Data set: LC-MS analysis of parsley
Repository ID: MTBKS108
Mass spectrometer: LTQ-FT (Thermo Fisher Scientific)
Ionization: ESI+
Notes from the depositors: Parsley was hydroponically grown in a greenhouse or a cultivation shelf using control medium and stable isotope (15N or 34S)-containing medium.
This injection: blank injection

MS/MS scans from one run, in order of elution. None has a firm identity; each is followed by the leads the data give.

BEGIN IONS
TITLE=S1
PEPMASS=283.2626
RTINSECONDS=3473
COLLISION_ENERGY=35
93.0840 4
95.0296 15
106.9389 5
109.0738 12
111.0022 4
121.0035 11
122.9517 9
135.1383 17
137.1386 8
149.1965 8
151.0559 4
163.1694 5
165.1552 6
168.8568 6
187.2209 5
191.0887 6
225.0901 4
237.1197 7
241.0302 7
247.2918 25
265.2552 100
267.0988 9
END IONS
Ion formula probably C18H35O2+. The call may need more than this one scan.

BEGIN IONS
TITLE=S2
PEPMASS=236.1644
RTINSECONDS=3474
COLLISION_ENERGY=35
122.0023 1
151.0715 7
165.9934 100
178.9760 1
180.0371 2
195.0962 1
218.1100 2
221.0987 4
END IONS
The ion is C14H22NO2+. This scan alone may not settle the call. Some main peaks are unassigned, so the spectrum may be mixed.

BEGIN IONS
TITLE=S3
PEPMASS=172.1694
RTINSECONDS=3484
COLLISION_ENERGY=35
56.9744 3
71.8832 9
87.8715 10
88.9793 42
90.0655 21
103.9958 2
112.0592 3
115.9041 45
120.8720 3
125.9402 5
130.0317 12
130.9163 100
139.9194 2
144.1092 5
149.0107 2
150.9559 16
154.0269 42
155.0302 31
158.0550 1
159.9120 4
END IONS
Ion formula probably C10H22NO+. Some main peaks are unassigned, so the spectrum may be mixed. The spectrum may be mixed.

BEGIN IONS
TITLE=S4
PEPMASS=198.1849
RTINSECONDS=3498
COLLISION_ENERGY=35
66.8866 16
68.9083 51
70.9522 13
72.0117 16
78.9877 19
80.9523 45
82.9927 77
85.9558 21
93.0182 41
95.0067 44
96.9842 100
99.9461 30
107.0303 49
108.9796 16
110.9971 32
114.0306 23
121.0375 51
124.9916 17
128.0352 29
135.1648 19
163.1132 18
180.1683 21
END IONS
Ion formula probably C12H24NO+. Some main peaks are unassigned, so the spectrum may be mixed.

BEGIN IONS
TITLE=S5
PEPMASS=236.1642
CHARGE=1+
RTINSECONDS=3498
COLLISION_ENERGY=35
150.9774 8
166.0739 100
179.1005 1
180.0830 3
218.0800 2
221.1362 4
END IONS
Ion formula probably C14H22NO2+. Some main peaks are unassigned, so the spectrum may be mixed.

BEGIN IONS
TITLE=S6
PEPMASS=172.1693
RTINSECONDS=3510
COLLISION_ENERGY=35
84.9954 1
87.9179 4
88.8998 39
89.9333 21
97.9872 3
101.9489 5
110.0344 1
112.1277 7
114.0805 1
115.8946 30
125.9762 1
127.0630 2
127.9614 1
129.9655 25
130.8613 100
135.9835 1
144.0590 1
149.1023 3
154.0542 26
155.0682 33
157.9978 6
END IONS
Ion formula probably C10H22NO+. Some main peaks are unassigned, so the spectrum may be mixed. The spectrum may be mixed.

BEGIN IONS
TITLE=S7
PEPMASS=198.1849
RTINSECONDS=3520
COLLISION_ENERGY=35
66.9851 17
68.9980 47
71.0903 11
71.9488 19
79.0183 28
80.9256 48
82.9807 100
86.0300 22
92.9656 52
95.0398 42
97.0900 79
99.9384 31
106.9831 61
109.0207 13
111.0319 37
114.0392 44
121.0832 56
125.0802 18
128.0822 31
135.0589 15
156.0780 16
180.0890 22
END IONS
Ion formula probably C12H24NO+. Some main peaks are unassigned, so the spectrum may be mixed.

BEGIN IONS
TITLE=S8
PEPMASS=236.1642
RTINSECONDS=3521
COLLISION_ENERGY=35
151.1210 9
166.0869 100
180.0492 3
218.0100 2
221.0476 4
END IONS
Ion C14H22NO2+, likely [M+H]+ of C14H21NO2; structure open.
Candidates for C14H21NO2 [M+H]+, with the chance of each: Padimate A, CCCCCOC(=O)c1ccc(N(C)C)cc1, p=28%; other, p=72%
Peak assignments: 166.0869 C9H12NO2+

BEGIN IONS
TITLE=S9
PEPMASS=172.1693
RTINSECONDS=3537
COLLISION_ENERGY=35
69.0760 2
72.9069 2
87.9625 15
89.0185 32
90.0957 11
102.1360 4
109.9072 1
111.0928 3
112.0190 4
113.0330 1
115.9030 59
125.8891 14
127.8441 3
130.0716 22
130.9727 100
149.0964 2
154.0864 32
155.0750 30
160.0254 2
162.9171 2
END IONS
Ion formula probably C10H22NO+. This scan alone may not settle the call. Some main peaks are unassigned, so the spectrum may be mixed. The spectrum may be mixed.

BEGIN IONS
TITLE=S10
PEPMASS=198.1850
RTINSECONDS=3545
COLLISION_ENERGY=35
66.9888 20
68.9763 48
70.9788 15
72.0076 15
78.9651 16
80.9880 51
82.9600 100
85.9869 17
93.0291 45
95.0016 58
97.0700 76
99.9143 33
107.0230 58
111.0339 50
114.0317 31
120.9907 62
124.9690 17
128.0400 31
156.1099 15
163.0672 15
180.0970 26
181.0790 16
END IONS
Ion formula probably C12H24NO+. Some main peaks are unassigned, so the spectrum may be mixed. The spectrum may be mixed.

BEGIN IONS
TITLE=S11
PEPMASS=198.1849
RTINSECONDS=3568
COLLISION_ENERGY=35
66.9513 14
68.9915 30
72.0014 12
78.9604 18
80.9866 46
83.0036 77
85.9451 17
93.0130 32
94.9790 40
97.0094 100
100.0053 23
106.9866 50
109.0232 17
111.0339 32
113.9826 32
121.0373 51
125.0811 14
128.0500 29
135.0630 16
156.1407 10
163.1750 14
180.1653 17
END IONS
Ion formula probably C12H24NO+. Some main peaks are unassigned, so the spectrum may be mixed. The spectrum may be mixed.

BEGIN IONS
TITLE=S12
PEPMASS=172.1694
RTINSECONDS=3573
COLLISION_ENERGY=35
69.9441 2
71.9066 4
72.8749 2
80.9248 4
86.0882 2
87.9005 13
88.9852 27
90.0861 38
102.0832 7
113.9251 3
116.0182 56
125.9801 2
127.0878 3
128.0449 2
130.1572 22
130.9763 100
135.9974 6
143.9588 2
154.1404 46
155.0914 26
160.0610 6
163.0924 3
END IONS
Ion formula probably C10H22NO+. Some main peaks are unassigned, so the spectrum may be mixed.

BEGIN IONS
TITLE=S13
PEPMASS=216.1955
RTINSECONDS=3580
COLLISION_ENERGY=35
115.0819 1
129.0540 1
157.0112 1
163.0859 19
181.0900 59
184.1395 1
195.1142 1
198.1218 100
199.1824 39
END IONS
Ion formula probably C12H26NO2+. Some main peaks are unassigned, so the spectrum may be mixed.

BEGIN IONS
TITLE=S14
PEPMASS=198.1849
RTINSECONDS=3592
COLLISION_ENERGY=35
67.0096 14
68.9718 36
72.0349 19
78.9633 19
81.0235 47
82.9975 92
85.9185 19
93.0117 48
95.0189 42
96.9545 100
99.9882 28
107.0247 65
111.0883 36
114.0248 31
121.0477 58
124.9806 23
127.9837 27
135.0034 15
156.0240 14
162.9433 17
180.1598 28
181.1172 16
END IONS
Ion formula probably C12H24NO+. Some main peaks are unassigned, so the spectrum may be mixed.

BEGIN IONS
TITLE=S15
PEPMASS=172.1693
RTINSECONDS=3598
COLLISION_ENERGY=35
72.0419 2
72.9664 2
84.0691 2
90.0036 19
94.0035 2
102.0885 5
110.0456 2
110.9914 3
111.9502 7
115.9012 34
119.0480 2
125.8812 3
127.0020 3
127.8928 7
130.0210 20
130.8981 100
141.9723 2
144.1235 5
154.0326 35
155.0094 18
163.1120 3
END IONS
Ion formula probably C10H22NO+. Some main peaks are unassigned, so the spectrum may be mixed.

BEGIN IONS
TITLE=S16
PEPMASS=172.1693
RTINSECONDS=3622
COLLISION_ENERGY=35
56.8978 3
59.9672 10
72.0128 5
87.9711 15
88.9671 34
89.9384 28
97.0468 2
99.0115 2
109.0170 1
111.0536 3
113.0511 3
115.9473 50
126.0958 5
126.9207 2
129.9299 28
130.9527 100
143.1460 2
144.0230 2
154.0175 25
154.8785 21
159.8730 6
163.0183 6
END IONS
Ion formula probably C10H22NO+. This scan alone may not settle the call. Some main peaks are unassigned, so the spectrum may be mixed. The spectrum may be mixed.

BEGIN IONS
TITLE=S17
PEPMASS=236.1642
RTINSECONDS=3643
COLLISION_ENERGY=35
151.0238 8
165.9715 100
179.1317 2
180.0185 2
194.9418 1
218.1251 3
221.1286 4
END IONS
Ion formula probably C14H22NO2+. Some main peaks are unassigned, so the spectrum may be mixed. The spectrum may be mixed.

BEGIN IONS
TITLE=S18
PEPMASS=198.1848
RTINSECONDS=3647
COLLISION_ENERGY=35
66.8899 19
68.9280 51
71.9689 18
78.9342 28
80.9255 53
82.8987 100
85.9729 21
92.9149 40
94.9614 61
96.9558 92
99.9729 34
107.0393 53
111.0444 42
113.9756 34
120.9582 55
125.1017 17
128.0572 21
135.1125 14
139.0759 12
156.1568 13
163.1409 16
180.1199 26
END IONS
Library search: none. Formula: undetermined.

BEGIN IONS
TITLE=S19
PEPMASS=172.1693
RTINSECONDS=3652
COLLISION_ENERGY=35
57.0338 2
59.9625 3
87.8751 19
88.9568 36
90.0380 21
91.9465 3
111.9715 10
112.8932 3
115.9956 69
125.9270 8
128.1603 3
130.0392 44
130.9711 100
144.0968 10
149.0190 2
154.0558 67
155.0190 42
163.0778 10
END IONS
Ion formula probably C10H22NO+. Some main peaks are unassigned, so the spectrum may be mixed.

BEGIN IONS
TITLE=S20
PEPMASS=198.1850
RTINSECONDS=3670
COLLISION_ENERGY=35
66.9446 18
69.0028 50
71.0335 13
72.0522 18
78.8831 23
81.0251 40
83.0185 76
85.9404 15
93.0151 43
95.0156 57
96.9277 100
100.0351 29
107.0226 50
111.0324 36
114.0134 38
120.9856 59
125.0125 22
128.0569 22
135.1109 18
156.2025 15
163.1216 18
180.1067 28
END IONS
Ion formula probably C12H24NO+. Some main peaks are unassigned, so the spectrum may be mixed. The spectrum may be mixed.

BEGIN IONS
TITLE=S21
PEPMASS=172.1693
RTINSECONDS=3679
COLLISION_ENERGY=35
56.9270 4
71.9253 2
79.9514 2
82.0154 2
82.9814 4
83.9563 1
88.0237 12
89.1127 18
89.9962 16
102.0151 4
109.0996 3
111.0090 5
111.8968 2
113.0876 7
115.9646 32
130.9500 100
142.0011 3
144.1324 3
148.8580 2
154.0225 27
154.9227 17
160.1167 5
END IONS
Ion formula probably C10H22NO+. This scan alone may not settle the call. Some main peaks are unassigned, so the spectrum may be mixed.

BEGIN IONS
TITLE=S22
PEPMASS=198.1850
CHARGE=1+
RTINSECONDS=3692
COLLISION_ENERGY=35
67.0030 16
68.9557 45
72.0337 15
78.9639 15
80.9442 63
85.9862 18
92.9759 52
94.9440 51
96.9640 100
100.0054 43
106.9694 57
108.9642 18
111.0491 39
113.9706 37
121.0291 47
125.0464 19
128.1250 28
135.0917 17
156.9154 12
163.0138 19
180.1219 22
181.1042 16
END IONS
Ion formula probably C12H24NO+. Some main peaks are unassigned, so the spectrum may be mixed.
